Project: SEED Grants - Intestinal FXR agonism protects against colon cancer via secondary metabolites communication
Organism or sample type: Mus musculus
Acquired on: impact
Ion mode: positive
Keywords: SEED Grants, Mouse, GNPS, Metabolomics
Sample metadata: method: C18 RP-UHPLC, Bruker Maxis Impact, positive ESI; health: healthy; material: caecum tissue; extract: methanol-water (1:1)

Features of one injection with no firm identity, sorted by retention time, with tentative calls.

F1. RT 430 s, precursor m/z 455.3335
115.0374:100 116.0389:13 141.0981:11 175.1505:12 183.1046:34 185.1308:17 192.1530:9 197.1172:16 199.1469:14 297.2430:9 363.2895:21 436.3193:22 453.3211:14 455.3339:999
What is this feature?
Best ion formula, uncertain: C24H48NaO6+. This scan alone may not settle the call. (p = 0.78).
Fragment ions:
  455.3339 = C24H48NaO6+ precursor
  363.2895 = C23H39O3+ loss of CH9NaO3
  297.2430 = C18H33O3+
  197.1172 = C11H17O3+
  115.0374 = C3H8NaO3+

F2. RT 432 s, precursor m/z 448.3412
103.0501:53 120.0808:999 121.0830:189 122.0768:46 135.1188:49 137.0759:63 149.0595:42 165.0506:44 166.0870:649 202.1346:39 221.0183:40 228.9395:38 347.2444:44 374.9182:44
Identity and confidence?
Composition C27H46NO4+; not identified further. Class: Carboxylic acids and derivatives. This scan alone may not settle the call. (p = 0.98).
Fragment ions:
  166.0870 = C9H12NO2+
  149.0595 = C9H9O2+
  120.0808 = C8H10N+

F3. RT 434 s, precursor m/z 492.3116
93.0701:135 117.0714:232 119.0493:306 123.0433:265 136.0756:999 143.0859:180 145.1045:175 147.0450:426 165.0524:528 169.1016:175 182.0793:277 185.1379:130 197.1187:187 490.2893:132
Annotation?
Best ion formula, uncertain: C31H42NO4+.

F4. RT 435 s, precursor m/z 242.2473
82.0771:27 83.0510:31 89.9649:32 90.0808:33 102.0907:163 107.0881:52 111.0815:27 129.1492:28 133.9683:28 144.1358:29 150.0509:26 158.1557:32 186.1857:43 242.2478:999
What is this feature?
C15H32NO+; most likely C15H31NO as [M+H]+. No structure assigned.

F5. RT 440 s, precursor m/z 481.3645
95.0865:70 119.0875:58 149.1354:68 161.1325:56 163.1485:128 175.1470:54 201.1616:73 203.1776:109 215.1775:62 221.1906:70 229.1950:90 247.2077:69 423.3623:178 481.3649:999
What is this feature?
C30H50NaO3+; most likely C30H50O3 as [M+Na]+. No structure assigned. (p = 0.84).
Fragment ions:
  481.3649 = C30H50NaO3+ precursor
  423.3623 = C30H47O+ loss of H3NaO2
  229.1950 = C17H25+
  221.1906 = C15H25O+
  175.1470 = C13H19+
  163.1485 = C12H19+
  161.1325 = C12H17+

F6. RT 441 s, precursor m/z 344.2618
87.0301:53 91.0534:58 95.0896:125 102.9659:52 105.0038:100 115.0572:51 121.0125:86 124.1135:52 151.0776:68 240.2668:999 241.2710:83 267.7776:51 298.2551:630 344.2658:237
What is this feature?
Composition C19H38NO2S+; not identified further. This scan alone may not settle the call.

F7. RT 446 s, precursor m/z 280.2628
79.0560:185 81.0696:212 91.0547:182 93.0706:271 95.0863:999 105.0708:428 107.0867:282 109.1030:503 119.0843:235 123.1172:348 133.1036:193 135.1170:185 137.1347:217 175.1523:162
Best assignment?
Best ion formula, uncertain: C18H34NO+. This scan alone may not settle the call. (p = 0.78).
Fragment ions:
  135.1170 = C10H15+
  123.1172 = C9H15+
  105.0708 = C8H9+
  95.0863 = C7H11+
  93.0706 = C7H9+
  91.0547 = C7H7+
  81.0696 = C6H9+

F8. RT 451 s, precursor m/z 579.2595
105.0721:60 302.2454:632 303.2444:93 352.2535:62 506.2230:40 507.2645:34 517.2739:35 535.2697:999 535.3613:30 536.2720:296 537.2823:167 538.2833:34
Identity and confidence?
Best ion formula, uncertain: C34H35N4O5+.

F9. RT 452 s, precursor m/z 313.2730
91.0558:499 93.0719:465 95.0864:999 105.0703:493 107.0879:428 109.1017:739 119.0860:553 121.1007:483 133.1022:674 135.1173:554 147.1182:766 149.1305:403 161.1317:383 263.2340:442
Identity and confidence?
Best ion formula, uncertain: C19H37O3+. This ion alone may not settle the call.

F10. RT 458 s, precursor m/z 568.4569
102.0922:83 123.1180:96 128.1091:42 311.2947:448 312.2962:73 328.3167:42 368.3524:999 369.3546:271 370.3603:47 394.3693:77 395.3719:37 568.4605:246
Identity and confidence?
C33H62NO6+; most likely C33H61NO6 as [M+H]+. No structure assigned. This scan alone may not settle the call. (p = 0.82).
Fragment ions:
  568.4605 = C33H62NO6+ precursor
  368.3524 = C23H46NO2+
  311.2947 = C20H39O2+
  102.0922 = C5H12NO+
Ranked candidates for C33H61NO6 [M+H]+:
  CCCCCCCCCCCCCCCCCC(=O)OCCN1C(C)(C)CC(OC(=O)CCC(=O)O)CC1(C)C (in silico): 0.18
  something else: 0.82

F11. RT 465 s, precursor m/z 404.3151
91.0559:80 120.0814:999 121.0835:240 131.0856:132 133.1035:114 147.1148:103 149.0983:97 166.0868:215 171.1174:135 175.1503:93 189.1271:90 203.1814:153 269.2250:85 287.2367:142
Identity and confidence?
[M+H]+ of C25H41NO3; probably Phe-C16:0, CCCCCCCCCCCCCCCC(=O)NC(Cc1ccccc1)C(=O)O or a near isomer. Class: Carboxylic acids and derivatives. (p = 0.76).
Fragment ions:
  287.2367 = C20H31O+
  189.1271 = C13H17O+
  171.1174 = C13H15+
  166.0868 = C9H12NO2+
  131.0856 = C10H11+
  120.0814 = C8H10N+
Ranked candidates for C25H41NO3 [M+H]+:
  Phe-C16:0, CCCCCCCCCCCCCCCC(=O)NC(Cc1ccccc1)C(=O)O: 0.47
  something else: 0.53

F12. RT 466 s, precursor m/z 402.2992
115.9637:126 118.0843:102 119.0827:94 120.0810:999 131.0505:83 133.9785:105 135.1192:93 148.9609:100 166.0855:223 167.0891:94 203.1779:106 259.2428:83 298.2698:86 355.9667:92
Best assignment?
C25H40NO3+; most likely C25H39NO3 as [M+H]+. No structure assigned. Class: Carboxylic acids and derivatives. (p = 0.80).
Fragment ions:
  259.2428 = C19H31+
  166.0855 = C9H12NO2+
  120.0810 = C8H10N+

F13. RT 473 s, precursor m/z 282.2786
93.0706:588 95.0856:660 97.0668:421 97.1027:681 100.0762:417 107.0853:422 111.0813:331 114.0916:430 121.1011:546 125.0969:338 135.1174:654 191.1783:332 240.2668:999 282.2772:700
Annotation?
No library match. Formula: undetermined. Fragments with one fitting formula: 114.0916 C6H12NO+, 100.0762 C5H10NO+, 95.0856 C7H11+.

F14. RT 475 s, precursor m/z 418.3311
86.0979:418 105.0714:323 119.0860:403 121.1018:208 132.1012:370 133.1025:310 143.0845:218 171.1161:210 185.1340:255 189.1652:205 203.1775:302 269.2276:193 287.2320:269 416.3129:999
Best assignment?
Best ion formula, uncertain: C26H44NO3+. This scan alone may not settle the call.

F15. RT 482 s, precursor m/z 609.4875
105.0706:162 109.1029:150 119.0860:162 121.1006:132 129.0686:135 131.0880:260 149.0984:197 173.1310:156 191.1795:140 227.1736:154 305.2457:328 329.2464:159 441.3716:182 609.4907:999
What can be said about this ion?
Best ion formula, uncertain: C40H65O4+.
